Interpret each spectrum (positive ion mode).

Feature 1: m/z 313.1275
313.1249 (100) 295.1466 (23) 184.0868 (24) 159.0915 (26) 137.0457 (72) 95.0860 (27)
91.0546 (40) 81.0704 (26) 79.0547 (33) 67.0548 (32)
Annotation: Losses from the precursor: C5H7NO3 to 184.0868. Small ions: 159.0915 C10H11N2+, 95.0860 C7H11+, 91.0546 C7H7+, 81.0704 C6H9+, 79.0547 C6H7+, 67.0548 C5H7+. No confident formula. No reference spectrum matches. RT = 2.3 min

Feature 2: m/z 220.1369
203.1099 (79)(C10H19O2S+ (loss of NH3)) 177.9900 (100) 168.9846 (25) 125.0961 (58)(C8H13O+ (loss of C2H9NOS)) 105.0702 (27)(C8H9+ (loss of C2H13NO2S)) 97.1015 (55)(C7H13+ (loss of C3H9NO2S))
83.0860 (24)(C6H11+ (loss of C4H11NO2S)) 61.0113 (25)(C2H5S+ (loss of C8H17NO2)) 56.9655 (54) 55.0550 (37)(C4H7+ (loss of C6H15NO2S))
Annotation: Ion formula probably C10H22NO2S+. The call may need more than this one scan. RT = 2.3 min

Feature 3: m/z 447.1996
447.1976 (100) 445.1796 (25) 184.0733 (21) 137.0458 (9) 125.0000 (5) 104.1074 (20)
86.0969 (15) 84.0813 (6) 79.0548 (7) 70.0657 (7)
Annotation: Small ions: 104.1074 C5H14NO+, 86.0969 C5H12N+, 84.0813 C5H10N+, 79.0548 C6H7+, 70.0657 C4H8N+. No confident formula. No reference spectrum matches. RT = 2.3 min

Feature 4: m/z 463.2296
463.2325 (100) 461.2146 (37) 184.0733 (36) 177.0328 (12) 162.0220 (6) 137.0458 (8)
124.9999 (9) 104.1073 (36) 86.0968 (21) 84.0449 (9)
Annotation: Small ions: 104.1073 C5H14NO+, 86.0968 C5H12N+, 84.0449 C4H6NO+. No confident formula. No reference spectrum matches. RT = 2.4 min

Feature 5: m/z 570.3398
570.3395 (8)(C26H53NO10P+ (precursor)) 552.3294 (6)(C26H51NO9P+ (loss of H2O)) 452.2399 (6)(C20H39NO8P+ (loss of C6H14O2)) 185.0767 (5) 184.0732 (100)(C5H15NO4P+) 124.9998 (27)(C2H6O4P+)
104.1072 (62)(C5H14NO+) 86.0968 (44)(C5H12N+) 71.0735 (5) 60.0814 (13)(C3H10N+)
Annotation: A weak lead: LPC 18:1;O3, C26H52NO10P, [M+H]+. This scan alone may not settle the call. RT = 2.4 min

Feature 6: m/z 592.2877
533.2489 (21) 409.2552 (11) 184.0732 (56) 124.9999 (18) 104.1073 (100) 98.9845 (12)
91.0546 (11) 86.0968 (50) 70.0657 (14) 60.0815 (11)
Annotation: Small ions: 104.1073 C5H14NO+, 91.0546 C7H7+, 86.0968 C5H12N+, 70.0657 C4H8N+, 60.0815 C3H10N+. Candidate ion formulas, none certain: C32H43NNaO8+ (score 0.14, explains 88%). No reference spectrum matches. RT = 2.4 min

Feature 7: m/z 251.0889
251.0885 (100)(C11H16NaO5+ (precursor)) 177.0116 (55) 105.0702 (15)(C8H9+ (loss of C3H7NaO5)) 91.0546 (18)(C7H7+ (loss of C4H9NaO5)) 81.0704 (19)(C6H9+ (loss of C5H7NaO5)) 79.0548 (17)(C6H7+ (loss of C5H9NaO5))
69.0705 (40)(C5H9+ (loss of C6H7NaO5)) 67.0549 (21)(C5H7+ (loss of C6H9NaO5)) 59.0498 (19)(C3H7O+ (loss of C8H9NaO4)) 55.0549 (16)(C4H7+ (loss of C7H9NaO5))
Annotation: Ion formula probably C11H16NaO5+. This ion alone may not settle the call. RT = 2.4 min

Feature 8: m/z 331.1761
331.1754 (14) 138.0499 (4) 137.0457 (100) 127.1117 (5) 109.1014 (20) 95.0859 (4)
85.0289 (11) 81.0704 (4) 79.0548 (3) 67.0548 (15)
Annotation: Candidate ion formulas, none certain: C17H23N4O3+ (score 0.55, explains 93%). If right, neutral C17H22N4O3, [M+H]+. Under C17H23N4O3+: main product ions: 137.0457 C5H5N4O+, 127.1117 C8H15O+, 109.1014 C8H13+, 85.0289 C4H5O2+, 67.0548 C5H7+. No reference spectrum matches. RT = 2.4 min

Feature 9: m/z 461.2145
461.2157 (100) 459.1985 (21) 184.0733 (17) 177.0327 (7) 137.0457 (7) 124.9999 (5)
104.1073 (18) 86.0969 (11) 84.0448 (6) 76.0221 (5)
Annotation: Small ions: 104.1073 C5H14NO+, 86.0969 C5H12N+, 84.0448 C4H6NO+. No confident formula. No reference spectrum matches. RT = 2.4 min

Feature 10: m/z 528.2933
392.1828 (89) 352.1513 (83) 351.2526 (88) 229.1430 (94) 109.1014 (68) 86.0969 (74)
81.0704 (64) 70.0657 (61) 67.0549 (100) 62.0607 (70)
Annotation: Small ions: 109.1014 C8H13+, 86.0969 C5H12N+, 81.0704 C6H9+, 70.0657 C4H8N+, 67.0549 C5H7+, 62.0607 C2H8NO+. Candidate ion formulas, none certain: C28H43NNaO7+ (score 0.12, explains 100%). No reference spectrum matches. RT = 2.4 min

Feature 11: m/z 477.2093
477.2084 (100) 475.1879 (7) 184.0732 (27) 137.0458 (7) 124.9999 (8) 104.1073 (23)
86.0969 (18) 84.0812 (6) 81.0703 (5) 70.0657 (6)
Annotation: Small ions: 104.1073 C5H14NO+, 86.0969 C5H12N+, 84.0812 C5H10N+, 81.0703 C6H9+, 70.0657 C4H8N+. No confident formula. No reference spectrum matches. RT = 2.4 min

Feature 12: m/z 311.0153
311.0149 (100)(C12H11N2O4S2+ (precursor)) 265.0094 (51) 250.1772 (18) 249.9861 (54)(C10H6N2O2S2+•) 223.9831 (26)(C9H6NO2S2+ (loss of C3H5NO2)) 207.0222 (24)(C9H7N2O2S+ (loss of C3H4O2S))
191.9985 (14) 153.0406 (20) 59.0498 (14) 58.9957 (37)(C2H3S+)
Annotation: Ion C12H11N2O4S2+, likely [M+H]+ of C12H10N2O4S2; structure open. Class: Carboxylic acids and derivatives. This scan alone may not settle the call. RT = 2.4 min

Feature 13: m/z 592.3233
592.3237 (19)(C28H51NO10P+ (precursor)) 533.2484 (17) 184.0733 (77)(C5H15NO4P+) 124.9999 (21)(C2H6O4P+) 104.1073 (100)(C5H14NO+) 91.0545 (9)(C7H7+)
86.0969 (54)(C5H12N+) 84.0812 (10)(C5H10N+) 70.0657 (12)(C4H8N+) 60.0815 (11)(C3H10N+)
Annotation: [M+H]+ of C28H50NO10P; a weak lead is 2-(prostaglandin H2)-glycero-3-phosphocholine, CCCCCC(O)C=CC1C2CC(OO2)C1CC=CCCCC(=O)OC(CO)COP(=O)([O-])OCC[N+](C)(C)C or something close to it. Class: Fatty Acyls. RT = 2.4 min.
Ranked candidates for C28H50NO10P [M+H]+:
- 2-(prostaglandin H2)-glycero-3-phosphocholine, CCCCCC(O)C=CC1C2CC(OO2)C1CC=CCCCC(=O)OC(CO)COP(=O)([O-])OCC[N+](C)(C)C 16%
- 2-(prostaglandin E2)-glycero-3-phosphocholine, CCCCCC(O)C=CC1C(O)CC(=O)C1CC=CCCCC(=O)OC(CO)COP(=O)([O-])OCC[N+](C)(C)C 12%
- other 72%

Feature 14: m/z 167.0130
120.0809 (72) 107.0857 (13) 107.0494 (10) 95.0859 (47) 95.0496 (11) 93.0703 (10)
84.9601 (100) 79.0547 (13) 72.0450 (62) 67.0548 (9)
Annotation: Small ions: 72.0450 C3H6NO+. No confident formula. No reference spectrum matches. RT = 2.4 min

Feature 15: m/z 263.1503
263.1501 (29)(C13H19N4O2+ (precursor)) 170.0813 (16) 137.0458 (100)(C5H5N4O+ (loss of C8H14O)) 105.0701 (8)(C8H9+ (loss of C5H10N4O2)) 93.0703 (9)(C7H9+ (loss of C6H10N4O2)) 91.0546 (15)(C7H7+ (loss of C6H12N4O2))
81.0704 (11)(C6H9+ (loss of C7H10N4O2)) 79.0548 (12)(C6H7+ (loss of C7H12N4O2)) 69.0705 (10)(C5H9+ (loss of C8H10N4O2)) 67.0549 (19)(C5H7+ (loss of C8H12N4O2))
Annotation: Ion formula probably C13H19N4O2+. RT = 2.4 min

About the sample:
Source: Mus musculus
MS platform: Q Exactive
Preparation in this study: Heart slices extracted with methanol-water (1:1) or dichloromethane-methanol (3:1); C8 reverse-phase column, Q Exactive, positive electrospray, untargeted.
Extract: methanol-water (1:1)
Latitude and longitude as deposited: 35.19 N, 97.44 W
Method: C8 column, positive mode, Q Exactive
Material: heart slices
Treatment: carnitine
Data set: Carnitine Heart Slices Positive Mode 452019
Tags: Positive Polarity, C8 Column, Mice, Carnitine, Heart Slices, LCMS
